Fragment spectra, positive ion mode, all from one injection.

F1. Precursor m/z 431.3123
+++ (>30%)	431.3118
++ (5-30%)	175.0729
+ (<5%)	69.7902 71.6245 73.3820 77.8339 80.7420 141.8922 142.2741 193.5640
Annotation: Tentative composition C25H44NaO4+. A better scan would help confirm this. Retention 8.6 min.

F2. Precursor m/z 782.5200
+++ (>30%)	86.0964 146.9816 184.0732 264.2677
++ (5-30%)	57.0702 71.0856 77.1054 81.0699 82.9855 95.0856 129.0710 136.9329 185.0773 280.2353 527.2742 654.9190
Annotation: Fragments with one fitting formula: 95.0856 C7H11+, 86.0964 C5H12N+, 81.0699 C6H9+, 71.0856 C5H11+, 57.0702 C4H9+. Formula: undetermined. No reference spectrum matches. Retention 8.6 min.

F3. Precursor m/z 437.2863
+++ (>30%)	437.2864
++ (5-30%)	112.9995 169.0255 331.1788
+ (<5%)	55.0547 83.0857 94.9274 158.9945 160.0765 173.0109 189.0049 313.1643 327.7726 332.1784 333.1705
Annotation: Fragments with one fitting formula: 83.0857 C6H11+, 55.0547 C4H7+. Formula: undetermined. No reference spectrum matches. Retention 8.2 min.

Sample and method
Source: Mus musculus
Acquired on: Q Exactive
Preparation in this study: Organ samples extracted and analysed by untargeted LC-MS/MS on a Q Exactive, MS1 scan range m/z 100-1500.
Run details: sex: female; material: lung
Study: ABX 3D Mouse Plates 22-28
MassIVE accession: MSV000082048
